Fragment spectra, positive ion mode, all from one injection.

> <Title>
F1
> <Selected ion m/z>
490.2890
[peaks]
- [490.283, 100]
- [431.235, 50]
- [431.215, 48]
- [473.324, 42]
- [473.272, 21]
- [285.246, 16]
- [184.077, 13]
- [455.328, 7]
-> Best ion formula, uncertain: C22H46NNaO7P+. RT 1.1 min.

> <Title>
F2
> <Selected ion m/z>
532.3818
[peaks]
- [532.384, 100] C28H54NO8+ (precursor)
- [515.358, 34] C28H51O8+ (loss of NH3)
- [403.234, 11] C20H35O8+ from *c1ccc(OCCOCCOCCOCCOCCOCCOCCO)cc1
- [277.214, 7]
- [233.189, 6] C16H25O+ from *CCOc1ccc(C(C)(C)CC(C)(C)C)cc1
- [473.211, 5]
- [133.087, 4]
- [177.112, 3]
- [209.116, 3]
- [89.060, 2]
- [165.090, 2]
- [530.672, 2]
- [221.136, 1]
- [435.346, 1]
- [121.064, 1]
- [497.355, 1]
- [303.231, 1]
- [471.335, 1]
- [321.244, 1]
- [57.073, 1]
- [359.194, 1]
- [191.113, 1]
- [452.398, 1]
- [321.227, 1]
- [515.262, 1]
- [104.106, 1]
- [131.076, 1]
- [147.084, 1]
-> Likely CC(C)(C)CC(C)(C)c1ccc(OCCOCCOCCOCCOCCOCCOCCO)cc1 (C28H50O8, [M+NH4]+). Class: Benzene and substituted derivatives. Confidence 0.72. RT 1.2 min.
Candidates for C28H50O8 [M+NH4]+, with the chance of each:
  CC(C)(C)CC(C)(C)c1ccc(OCCOCCOCCOCCOCCOCCOCCO)cc1: 72%
  CCCCCC(C)(C)c1ccc(OCCOCCOCCOCCOCCOCCOCCO)cc1: 3%
  not listed: 25%

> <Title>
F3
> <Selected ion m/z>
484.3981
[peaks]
- [431.351, 100] C28H47O3+ (loss of 2 H2O + NH3)
- [467.372, 68] C28H51O5+ (loss of NH3)
- [449.362, 58] C28H49O4+ (loss of H2O + NH3)
- [413.340, 57] C28H45O2+ (loss of H9NO3)
- [403.353, 46]
- [389.337, 16]
- [484.396, 15] C28H54NO5+ (precursor)
- [467.299, 7]
- [395.332, 7] C28H43O+ (loss of H11NO4)
- [377.335, 6]
- [317.245, 5]
- [319.267, 5]
- [259.209, 4]
- [385.350, 4]
- [405.383, 4]
- [371.318, 4]
- [205.155, 4]
- [329.287, 3]
- [137.136, 3]
- [287.239, 3]
- [277.207, 3]
- [353.321, 3]
- [347.249, 3]
- [245.224, 3]
- [387.328, 2]
- [151.150, 2]
- [173.131, 2]
- [231.213, 2]
-> Best ion formula, uncertain: C28H54NO5+. Confidence 0.69. RT 1.0 min.

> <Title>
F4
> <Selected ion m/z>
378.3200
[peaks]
- [378.320, 100] C20H44NO5+ (precursor)
- [73.067, 67]
- [145.122, 67] C8H17O2+
- [361.294, 59] C20H41O5+ (loss of NH3)
- [279.090, 15]
- [55.057, 14]
- [217.179, 13] C12H25O3+ (loss of C8H19NO2)
- [289.242, 9]
- [257.966, 5]
- [289.229, 5]
- [256.964, 5]
- [274.983, 3]
- [289.268, 2]
- [100.112, 2]
- [201.046, 2]
- [326.382, 2]
- [297.003, 1]
- [257.979, 1]
- [256.979, 1]
- [215.951, 1]
- [317.987, 1]
- [277.037, 1]
- [275.985, 1]
-> Best ion formula, uncertain: C20H44NO5+. Confidence 0.63. RT 1.1 min.
Candidates, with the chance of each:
  1,6,11,16,21-pentaoxacyclopentacosane, C1CCOCCCCOCCCCOCCCCOCCCCOC1 as [M+NH4]+: 47%
  4-[4-[4-[4-(4-aminobutoxy)butoxy]butoxy]butoxy]butan-1-ol, NCCCCOCCCCOCCCCOCCCCOCCCCO as [M+H]+: 4%
  not listed: 49%

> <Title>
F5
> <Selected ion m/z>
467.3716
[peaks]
- [431.351, 100] C28H47O3+ (loss of 2 H2O)
- [449.366, 92] C28H49O4+ (loss of H2O)
- [467.374, 76] C28H51O5+ (precursor)
- [413.338, 55]
- [403.361, 26] C27H47O2+ (loss of CH2O2 + H2O)
- [403.347, 25]
- [413.369, 20]
- [385.351, 19]
- [389.354, 16]
- [394.102, 15]
- [315.272, 13]
- [403.417, 10]
- [396.310, 10]
- [394.089, 10]
- [389.323, 10]
- [213.177, 10]
- [259.202, 8]
- [143.085, 8]
- [211.054, 7]
- [449.239, 7]
- [389.336, 6]
- [335.982, 6]
- [147.116, 6] C11H15+
- [329.284, 6]
- [121.100, 5]
- [59.060, 5]
- [209.146, 5]
- [195.032, 5]
-> Best ion formula, uncertain: C28H51O5+. Confidence 0.80. RT 1.0 min.

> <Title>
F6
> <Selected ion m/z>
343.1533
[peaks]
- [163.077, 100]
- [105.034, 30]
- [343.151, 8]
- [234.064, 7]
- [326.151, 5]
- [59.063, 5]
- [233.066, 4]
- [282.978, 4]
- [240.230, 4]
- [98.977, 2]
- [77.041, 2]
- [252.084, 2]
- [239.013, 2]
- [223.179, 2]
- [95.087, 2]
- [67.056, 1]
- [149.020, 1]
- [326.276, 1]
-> Ion formula C20H23O5+; adduct and structure open. This scan alone may not settle the call. Much of the strong signal is not assigned to this ion. RT 1.0 min.

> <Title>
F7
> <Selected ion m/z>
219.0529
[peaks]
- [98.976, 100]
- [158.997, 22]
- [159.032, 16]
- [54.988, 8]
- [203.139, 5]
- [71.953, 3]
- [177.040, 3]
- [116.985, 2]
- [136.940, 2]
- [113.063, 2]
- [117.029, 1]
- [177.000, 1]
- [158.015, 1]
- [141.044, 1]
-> Likely metal adduct ion. Confidence 0.60. RT 1.0 min.

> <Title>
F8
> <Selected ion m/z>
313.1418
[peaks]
- [149.024, 100] C8H5O3+ (loss of C11H16O)
- [91.055, 70] C7H7+
- [205.084, 25]
- [313.142, 19] C19H21O4+ (precursor)
- [59.066, 4]
- [65.043, 4]
- [296.253, 3]
-> Likely Benzyl butyl phthalate, CCCCOC(=O)c1ccccc1C(=O)OCc1ccccc1 or a close isomer (C19H20O4, [M+H]+). Confidence 0.81. RT 1.1 min.
Candidates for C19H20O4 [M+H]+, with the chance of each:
  Benzyl butyl phthalate, CCCCOC(=O)c1ccccc1C(=O)OCc1ccccc1: 45%
  not listed: 55%

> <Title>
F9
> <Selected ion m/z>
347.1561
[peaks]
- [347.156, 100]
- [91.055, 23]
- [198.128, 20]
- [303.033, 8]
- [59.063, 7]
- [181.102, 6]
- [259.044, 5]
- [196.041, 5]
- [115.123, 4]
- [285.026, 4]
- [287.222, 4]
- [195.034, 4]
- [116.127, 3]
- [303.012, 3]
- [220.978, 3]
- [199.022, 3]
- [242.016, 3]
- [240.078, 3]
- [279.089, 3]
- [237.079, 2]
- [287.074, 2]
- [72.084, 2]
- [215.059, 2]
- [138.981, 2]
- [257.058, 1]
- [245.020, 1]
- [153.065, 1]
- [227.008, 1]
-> Low-mass fragments fit 115.123 C6H15N2+, 91.055 C7H7+. RT 1.0 min.

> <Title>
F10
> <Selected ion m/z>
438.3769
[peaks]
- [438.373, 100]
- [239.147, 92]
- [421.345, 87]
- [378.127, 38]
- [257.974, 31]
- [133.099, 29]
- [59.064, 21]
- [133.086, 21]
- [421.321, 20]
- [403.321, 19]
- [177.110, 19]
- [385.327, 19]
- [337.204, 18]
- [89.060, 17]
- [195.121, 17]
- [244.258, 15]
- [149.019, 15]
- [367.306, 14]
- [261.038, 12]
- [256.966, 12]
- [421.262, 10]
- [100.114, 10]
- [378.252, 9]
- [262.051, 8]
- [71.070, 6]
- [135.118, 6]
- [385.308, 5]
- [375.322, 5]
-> Low-mass fragments fit 135.118 C10H15+, 89.060 C4H9O2+. RT 1.1 min.

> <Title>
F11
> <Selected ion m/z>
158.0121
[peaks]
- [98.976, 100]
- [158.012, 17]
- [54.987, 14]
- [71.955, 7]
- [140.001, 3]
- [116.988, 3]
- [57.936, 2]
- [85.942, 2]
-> Likely inorganic or metal-containing ion. Confidence 0.80. RT 1.0 min.

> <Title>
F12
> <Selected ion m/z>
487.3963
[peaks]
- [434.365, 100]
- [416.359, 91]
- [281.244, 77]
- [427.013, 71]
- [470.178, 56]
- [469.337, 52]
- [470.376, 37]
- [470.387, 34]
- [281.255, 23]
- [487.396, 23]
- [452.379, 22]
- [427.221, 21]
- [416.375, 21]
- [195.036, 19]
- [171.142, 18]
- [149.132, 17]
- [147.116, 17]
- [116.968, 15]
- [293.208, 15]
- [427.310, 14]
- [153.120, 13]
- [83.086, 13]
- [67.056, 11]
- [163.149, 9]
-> Low-mass fragments fit 163.149 C12H19+, 83.086 C6H11+. RT 1.1 min.

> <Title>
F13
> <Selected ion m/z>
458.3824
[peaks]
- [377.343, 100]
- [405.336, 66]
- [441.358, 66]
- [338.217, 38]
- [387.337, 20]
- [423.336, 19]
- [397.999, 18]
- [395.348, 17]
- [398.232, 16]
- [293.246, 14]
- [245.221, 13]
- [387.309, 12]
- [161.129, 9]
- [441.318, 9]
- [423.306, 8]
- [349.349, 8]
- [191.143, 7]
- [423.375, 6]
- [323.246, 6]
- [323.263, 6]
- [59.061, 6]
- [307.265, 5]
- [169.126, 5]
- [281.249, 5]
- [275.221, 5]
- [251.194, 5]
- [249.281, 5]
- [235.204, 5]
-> Losses from the precursor: NH3 to 441.358. Tentative formulas, best first: C26H52NO5+, score 0.82. If right, neutral C26H48O5, [M+NH4]+. Under C26H52NO5+: fragment formulas: 441.358 C26H49O5+, 405.336 C26H45O3+, 377.343 C25H45O2+, 349.349 C24H45O+, 281.249 C18H33O2+, 275.221 C15H31O4+, 191.143 C13H19O+. RT 1.1 min.

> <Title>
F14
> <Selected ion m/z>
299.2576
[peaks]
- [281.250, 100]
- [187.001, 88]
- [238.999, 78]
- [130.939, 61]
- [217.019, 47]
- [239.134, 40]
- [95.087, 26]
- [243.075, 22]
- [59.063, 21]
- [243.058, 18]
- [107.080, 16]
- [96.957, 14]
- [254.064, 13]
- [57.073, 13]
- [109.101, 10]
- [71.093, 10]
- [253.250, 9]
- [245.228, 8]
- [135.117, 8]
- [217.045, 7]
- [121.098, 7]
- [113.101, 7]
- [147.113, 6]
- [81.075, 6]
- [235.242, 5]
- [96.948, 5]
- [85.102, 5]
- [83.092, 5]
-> Best ion formula, uncertain: C18H35O3+. Much of the strong signal is not assigned to this ion. RT 1.0 min.

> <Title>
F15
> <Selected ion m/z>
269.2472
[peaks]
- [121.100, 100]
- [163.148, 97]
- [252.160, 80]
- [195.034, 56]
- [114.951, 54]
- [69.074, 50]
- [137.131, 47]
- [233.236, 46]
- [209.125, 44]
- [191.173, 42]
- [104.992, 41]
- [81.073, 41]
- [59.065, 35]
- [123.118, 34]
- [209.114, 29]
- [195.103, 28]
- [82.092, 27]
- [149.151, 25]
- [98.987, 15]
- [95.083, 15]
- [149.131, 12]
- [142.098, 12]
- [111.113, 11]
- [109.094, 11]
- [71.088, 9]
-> Low-mass fragments fit 123.118 C9H15+. RT 1.1 min.

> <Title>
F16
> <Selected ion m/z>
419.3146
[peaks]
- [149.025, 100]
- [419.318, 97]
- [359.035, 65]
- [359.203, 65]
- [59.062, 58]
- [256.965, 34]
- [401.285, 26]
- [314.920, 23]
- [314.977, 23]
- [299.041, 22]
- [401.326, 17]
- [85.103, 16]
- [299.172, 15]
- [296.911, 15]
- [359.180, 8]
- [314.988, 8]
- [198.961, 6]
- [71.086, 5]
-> C26H43O4+; most likely C26H42O4 as [M+H]+. No structure assigned. RT 1.1 min.

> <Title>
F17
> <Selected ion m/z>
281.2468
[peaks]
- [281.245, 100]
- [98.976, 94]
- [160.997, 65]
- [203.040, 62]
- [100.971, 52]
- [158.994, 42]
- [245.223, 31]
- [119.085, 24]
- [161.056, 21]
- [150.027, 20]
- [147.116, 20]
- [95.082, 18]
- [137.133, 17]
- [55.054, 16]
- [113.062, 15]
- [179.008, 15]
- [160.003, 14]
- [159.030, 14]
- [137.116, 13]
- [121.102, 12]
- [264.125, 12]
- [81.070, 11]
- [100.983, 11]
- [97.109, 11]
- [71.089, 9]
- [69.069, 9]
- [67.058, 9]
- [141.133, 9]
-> Low-mass fragments fit 137.133 C10H17+, 121.102 C9H13+, 81.070 C6H9+, 55.054 C4H7+. RT 1.1 min.

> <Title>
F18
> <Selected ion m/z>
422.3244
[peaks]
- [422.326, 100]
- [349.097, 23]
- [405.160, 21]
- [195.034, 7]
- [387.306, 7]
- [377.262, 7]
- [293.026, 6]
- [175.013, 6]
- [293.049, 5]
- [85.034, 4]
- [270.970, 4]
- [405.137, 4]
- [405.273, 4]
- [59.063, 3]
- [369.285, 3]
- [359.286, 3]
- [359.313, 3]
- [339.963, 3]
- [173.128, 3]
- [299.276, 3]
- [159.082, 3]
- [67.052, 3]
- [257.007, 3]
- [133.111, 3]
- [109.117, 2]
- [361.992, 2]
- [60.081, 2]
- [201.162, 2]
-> Low-mass fragments fit 60.081 C3H10N+. RT 1.1 min.

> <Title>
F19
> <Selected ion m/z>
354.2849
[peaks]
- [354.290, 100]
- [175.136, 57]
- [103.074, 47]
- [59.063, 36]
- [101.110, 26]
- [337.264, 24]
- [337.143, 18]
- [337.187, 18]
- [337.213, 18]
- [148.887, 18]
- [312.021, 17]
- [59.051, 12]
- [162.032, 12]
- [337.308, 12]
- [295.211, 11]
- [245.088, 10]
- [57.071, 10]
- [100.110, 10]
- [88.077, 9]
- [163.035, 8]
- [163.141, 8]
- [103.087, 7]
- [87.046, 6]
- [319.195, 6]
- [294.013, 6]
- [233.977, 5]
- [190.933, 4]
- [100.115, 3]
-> Low-mass fragments fit 103.087 C4H11N2O+, 88.077 C4H10NO+. RT 1.1 min.

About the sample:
Species: Homo sapiens
Study design: Plasma from patients with treatment-resistant depression undergoing electroconvulsive therapy was profiled by untargeted LC-MS. Samples were taken before the first ECT treatment and about 3 weeks later, before the tenth treatment, to look for biomarkers of treatment response.
Sample metadata: time: about 3 weeks, before tenth ECT; material: blood plasma; method: QTOF positive mode; clinical group: treatment-resistant depression; treatment: electroconvulsive therapy
Dataset: Metabolomics Workbench ST000775 - GNPS - Michigan Biomarkers for Refractory Depression (Bluebird) metabolomics pilot study
